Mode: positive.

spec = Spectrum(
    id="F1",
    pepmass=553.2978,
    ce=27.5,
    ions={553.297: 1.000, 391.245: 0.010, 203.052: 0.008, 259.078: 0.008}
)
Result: Ion formula probably C27H46NaO10+.
Assigned peaks: 203.052: C6H12NaO6+; 391.245: C21H36NaO5+; 553.297: C27H46NaO10+ (precursor)

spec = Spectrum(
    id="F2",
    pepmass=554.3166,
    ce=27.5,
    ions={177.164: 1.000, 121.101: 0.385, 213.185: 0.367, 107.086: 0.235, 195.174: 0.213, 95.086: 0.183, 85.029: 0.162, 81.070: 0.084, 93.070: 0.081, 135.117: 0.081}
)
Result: Tentatively CC1=C(CCC(C)OC2OC(CO)C(O)C(O)C2O)C(C)(C)CC(OC2OC(CO)C(O)C(O)C2O)C1 or a related isomer (C25H44O12, [M+NH4]+).
Assigned peaks: 81.070: C6H9+; 85.029: C4H5O2+; 93.070: C7H9+; 95.086: C7H11+; 107.086: C8H11+; 121.101: C9H13+; 135.117: C10H15+; 177.164: C13H21+; 195.174: C13H23O+; 213.185: C13H25O2+

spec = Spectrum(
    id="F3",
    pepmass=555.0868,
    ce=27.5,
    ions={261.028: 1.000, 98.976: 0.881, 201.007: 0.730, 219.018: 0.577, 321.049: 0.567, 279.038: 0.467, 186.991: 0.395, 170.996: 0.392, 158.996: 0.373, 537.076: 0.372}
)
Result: Mass differences fit H2O to 537.076. Ranked ion formulas (unconfirmed): C15H26N4NaO13P2+ (score 0.28, explains 95%).

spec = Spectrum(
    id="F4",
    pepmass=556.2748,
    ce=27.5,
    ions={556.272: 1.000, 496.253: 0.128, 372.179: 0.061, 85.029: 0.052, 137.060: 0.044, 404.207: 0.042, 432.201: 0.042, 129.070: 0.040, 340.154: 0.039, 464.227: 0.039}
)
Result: Mass differences fit C2H4O2 to 496.253. Fragments with one fitting formula: 129.070 C10H9+, 85.029 C4H5O2+.

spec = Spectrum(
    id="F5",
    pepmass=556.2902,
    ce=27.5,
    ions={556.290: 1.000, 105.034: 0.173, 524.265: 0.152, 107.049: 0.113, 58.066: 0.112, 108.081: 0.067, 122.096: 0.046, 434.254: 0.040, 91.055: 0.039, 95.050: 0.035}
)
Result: Ion formula probably C31H42NO8+.
Possible structures for C31H41NO8 [M+H]+ (probability): 16-Epipyrohypaconitine, COCC12CCC(OC)C34C5CC6(O)C(OC)C(=O)C(C5C6OC(=O)c5ccccc5)C(C(OC)C13)C4N(C)C2 (0.19); CCN1CC2(COC)C(O)CC(OC)C34C5CC6C(O)C(=O)C(C5C6OC(=O)c5ccccc5)C(C(OC)C23)C14 (0.06); none of these (0.75)
Assigned peaks: 58.066: C3H8N+; 91.055: C7H7+; 95.050: C6H7O+; 105.034: C7H5O+; 107.049: C7H7O+; 108.081: C7H10N+; 122.096: C8H12N+; 434.254: C24H36NO6+; 524.265: C30H38NO7+; 556.290: C31H42NO8+ (precursor)

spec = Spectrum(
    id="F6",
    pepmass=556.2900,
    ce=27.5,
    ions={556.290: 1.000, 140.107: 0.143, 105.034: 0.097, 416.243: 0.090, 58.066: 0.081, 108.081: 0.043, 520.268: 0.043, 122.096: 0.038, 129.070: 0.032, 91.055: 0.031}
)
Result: Ion formula probably C31H42NO8+.
Possible structures for C31H41NO8 [M+H]+ (probability): 16-Epipyrohypaconitine, COCC12CCC(OC)C34C5CC6(O)C(OC)C(=O)C(C5C6OC(=O)c5ccccc5)C(C(OC)C13)C4N(C)C2 (0.15); CCN1CC2(COC)C(O)CC(OC)C34C5CC6C(O)C(=O)C(C5C6OC(=O)c5ccccc5)C(C(OC)C23)C14 (0.06); none of these (0.79)
Assigned peaks: 58.066: C3H8N+; 91.055: C7H7+; 105.034: C7H5O+; 108.081: C7H10N+; 122.096: C8H12N+; 129.070: C10H9+; 140.107: C8H14NO+; 416.243: C24H34NO5+; 520.268: C31H38NO6+; 556.290: C31H42NO8+ (precursor)

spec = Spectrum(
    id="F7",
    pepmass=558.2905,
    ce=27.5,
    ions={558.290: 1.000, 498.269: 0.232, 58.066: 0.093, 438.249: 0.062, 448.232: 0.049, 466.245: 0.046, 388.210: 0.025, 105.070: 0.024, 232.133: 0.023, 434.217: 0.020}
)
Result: Mass differences fit C2H4O2 to 498.269. Fragments with one fitting formula: 105.070 C8H9+, 58.066 C3H8N+.

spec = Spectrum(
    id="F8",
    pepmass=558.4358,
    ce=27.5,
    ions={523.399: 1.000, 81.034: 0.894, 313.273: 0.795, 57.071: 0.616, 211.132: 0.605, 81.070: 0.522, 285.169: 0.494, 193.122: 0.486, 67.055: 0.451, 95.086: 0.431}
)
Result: Ion formula probably C31H60NO7+.
Assigned peaks: 57.071: C4H9+; 67.055: C5H7+; 81.034: C5H5O+; 81.070: C6H9+; 95.086: C7H11+; 193.122: C12H17O2+; 211.132: C12H19O3+; 285.169: C15H25O5+; 313.273: C19H37O3+; 523.399: C31H55O6+

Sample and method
Study organism: Aconitum carmichaelii
Mass spectrometer: Q Exactive
Project: Reference metabolome of Aconitum carmichaelii, several tissues, redundant spectra removed
